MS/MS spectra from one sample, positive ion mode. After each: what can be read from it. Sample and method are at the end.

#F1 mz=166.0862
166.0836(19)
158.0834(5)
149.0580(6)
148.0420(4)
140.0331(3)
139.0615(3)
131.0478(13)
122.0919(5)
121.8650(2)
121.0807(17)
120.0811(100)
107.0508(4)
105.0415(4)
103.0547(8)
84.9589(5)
[M+H]+ of C9H11NO2, probably Phenylalanine, NC(Cc1ccccc1)C(=O)O. Likely class: Carboxylic acids and derivatives. A better scan would help confirm this. Confidence 0.84. Elutes at 0.5 min.
Annotated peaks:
- 120.0811 = C8H10N+ phenylalanine immonium
- 103.0547 = C8H7+ loss of CH5NO2
Possible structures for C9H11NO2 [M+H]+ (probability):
- 0.84 Phenylalanine, NC(Cc1ccccc1)C(=O)O
- 0.16 not listed

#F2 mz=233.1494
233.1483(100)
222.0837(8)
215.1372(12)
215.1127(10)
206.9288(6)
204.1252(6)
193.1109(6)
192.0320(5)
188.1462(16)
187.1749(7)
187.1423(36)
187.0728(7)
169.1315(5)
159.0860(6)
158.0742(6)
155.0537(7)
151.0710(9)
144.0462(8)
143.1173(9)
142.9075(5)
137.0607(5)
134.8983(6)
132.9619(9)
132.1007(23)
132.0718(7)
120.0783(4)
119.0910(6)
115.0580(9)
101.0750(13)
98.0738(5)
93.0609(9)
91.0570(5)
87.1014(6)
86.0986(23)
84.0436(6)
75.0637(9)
Tentative composition C10H21N2O4+. Elutes at 0.5 min.

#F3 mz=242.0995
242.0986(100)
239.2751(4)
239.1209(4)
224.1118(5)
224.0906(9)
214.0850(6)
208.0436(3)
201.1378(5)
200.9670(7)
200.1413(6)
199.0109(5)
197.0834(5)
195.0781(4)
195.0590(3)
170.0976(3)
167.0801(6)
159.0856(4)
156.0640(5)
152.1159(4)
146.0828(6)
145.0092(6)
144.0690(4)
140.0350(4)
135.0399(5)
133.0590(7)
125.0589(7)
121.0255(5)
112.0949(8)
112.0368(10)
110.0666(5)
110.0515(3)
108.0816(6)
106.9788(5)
Composition C9H17NNaO5+; not identified further. This ion alone may not settle the call. Elutes at 0.5 min.

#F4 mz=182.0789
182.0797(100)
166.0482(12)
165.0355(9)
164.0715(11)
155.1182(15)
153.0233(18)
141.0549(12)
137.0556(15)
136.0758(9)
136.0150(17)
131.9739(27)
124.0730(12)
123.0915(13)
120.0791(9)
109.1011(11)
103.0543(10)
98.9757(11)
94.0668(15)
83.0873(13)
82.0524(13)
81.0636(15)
Composition C7H13NNaO3+; not identified further. This ion alone may not settle the call. Elutes at 0.5 min.

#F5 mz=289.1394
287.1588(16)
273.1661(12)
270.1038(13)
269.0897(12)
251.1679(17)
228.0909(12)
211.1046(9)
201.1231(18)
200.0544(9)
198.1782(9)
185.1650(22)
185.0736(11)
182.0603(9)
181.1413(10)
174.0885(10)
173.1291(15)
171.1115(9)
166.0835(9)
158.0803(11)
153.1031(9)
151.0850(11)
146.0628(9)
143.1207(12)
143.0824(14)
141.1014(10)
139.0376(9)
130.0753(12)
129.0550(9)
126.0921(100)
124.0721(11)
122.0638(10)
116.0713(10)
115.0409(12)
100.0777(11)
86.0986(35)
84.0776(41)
Precursor loses C6H10O4 to 143.0824. By mass alone: 129.0550 C6H9O3+, 126.0921 C7H12NO+, 116.0713 C5H10NO2+. Formula: undetermined. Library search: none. Elutes at 0.6 min.

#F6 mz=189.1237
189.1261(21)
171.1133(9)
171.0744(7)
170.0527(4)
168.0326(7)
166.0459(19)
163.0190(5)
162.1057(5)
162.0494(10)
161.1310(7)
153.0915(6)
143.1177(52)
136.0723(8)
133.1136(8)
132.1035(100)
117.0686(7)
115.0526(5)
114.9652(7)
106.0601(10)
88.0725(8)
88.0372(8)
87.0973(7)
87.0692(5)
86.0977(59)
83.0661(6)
Composition C8H17N2O3+; not identified further. A better scan would help confirm this. Elutes at 0.6 min.

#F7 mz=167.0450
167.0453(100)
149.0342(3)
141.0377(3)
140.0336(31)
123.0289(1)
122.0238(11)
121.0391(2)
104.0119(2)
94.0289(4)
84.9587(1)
[M+H]+ of C7H6N2O3, probably 6-carbamoylpyridine-2-carboxylic acid, NC(=O)c1cccc(C(=O)O)n1. Likely class: Pyridines and derivatives. Confidence 0.72. Elutes at 0.6 min.
Annotated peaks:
- 167.0453 = precursor
- 149.0342 = C7H5N2O2+ loss of H2O
- 140.0336 = C6H6NO3+ loss of HCN
- 122.0238 = C6H4NO2+ loss of CH3NO
- 121.0391 = C6H5N2O+ loss of CH2O2
- 94.0289 = C5H4NO+ loss of C2H3NO2
Possible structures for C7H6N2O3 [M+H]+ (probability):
- 0.72 6-carbamoylpyridine-2-carboxylic acid, NC(=O)c1cccc(C(=O)O)n1
- 0.28 not listed

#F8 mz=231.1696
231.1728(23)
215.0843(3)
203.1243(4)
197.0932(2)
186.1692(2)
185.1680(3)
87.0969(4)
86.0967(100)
[M+H]+ of C11H22N2O3; probably ValylIsoleucine, CCC(C)C(NC(=O)C(N)C(C)C)C(=O)O or a near isomer. Likely class: Carboxylic acids and derivatives. A better scan would help confirm this. Confidence 0.72. Elutes at 0.7 min.
Annotated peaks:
- 231.1728 = precursor
- 86.0967 = C5H12N+ loss of C6H11NO3

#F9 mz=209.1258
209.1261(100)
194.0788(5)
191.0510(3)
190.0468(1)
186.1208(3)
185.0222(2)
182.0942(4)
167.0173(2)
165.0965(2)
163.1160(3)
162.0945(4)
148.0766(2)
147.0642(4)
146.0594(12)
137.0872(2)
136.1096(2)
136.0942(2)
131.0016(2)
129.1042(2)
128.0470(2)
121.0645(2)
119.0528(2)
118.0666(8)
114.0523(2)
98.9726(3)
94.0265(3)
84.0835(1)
Composition C9H18N2NaO2+; not identified further. This ion alone may not settle the call. Elutes at 0.7 min.

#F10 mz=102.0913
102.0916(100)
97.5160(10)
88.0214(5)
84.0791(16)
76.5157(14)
Tentative composition C5H12NO+. Elutes at 0.7 min.

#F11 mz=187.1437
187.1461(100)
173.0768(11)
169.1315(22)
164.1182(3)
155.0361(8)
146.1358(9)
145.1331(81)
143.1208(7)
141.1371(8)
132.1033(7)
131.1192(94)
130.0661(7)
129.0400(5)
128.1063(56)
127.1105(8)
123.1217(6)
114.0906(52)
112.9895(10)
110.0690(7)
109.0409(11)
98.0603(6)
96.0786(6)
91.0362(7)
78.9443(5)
Precursor loses C2H2O to 145.1331. By mass alone: 98.0603 C5H8NO+. Formula: undetermined. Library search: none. Elutes at 0.7 min.

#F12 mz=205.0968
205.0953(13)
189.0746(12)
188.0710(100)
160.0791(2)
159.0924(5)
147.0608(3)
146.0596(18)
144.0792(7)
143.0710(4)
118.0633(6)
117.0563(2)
[M+H]+ of C11H12N2O2, probably Tryptophan, NC(Cc1c[nH]c2ccccc12)C(=O)O. Likely class: Indoles and derivatives. A better scan would help confirm this. Confidence 0.87. Elutes at 0.8 min.
Annotated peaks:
- 205.0953 = precursor
- 188.0710 = C11H10NO2+ loss of NH3
- 159.0924 = C10H11N2+ tryptophan immonium
- 146.0596 = C9H8NO+ loss of C2H5NO
Possible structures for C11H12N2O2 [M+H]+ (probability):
- 0.87 Tryptophan, NC(Cc1c[nH]c2ccccc12)C(=O)O
- 0.13 not listed

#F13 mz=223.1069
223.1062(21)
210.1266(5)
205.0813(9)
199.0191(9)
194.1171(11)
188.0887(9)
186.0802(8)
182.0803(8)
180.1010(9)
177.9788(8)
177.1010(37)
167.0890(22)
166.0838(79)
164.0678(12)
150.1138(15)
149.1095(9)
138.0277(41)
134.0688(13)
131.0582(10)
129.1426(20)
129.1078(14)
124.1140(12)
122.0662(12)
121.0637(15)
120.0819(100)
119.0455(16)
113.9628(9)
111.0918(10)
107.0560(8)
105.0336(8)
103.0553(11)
Tentative composition C11H15N2O3+. Elutes at 0.8 min.

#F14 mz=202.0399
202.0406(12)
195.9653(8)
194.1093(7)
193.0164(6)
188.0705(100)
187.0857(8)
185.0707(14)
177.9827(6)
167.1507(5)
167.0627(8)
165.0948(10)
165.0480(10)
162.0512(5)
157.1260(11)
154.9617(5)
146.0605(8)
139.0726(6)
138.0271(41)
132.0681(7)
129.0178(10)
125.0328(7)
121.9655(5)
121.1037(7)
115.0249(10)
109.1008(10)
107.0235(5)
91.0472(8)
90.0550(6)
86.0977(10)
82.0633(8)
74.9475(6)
By mass alone: 90.0550 C3H8NO2+. Formula: undetermined. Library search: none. Elutes at 0.8 min.

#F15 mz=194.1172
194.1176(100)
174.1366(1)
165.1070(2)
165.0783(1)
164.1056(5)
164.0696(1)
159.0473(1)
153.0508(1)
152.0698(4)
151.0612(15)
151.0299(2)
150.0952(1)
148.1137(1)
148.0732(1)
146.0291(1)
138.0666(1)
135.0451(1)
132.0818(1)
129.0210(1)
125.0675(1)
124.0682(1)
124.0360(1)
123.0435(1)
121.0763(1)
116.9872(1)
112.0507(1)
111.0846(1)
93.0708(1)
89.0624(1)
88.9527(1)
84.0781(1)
Likely formula C11H15NO2 ([M+H]+, ion C11H16NO2+). Elutes at 0.9 min.

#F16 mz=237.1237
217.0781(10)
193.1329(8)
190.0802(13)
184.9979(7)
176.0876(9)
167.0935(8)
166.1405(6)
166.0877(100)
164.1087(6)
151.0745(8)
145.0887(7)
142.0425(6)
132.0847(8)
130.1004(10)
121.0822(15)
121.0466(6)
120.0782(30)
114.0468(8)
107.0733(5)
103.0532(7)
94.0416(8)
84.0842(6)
Likely formula C12H16N2O3 ([M+H]+, ion C12H17N2O3+). Elutes at 0.9 min.

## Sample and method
Species: Homo sapiens
Instrument: maXis
This injection: material: feces; extract: methanol-water (1:1); clinical group: healthy; method: reverse phase C18, ESI positive, maXis II
Study: twin study
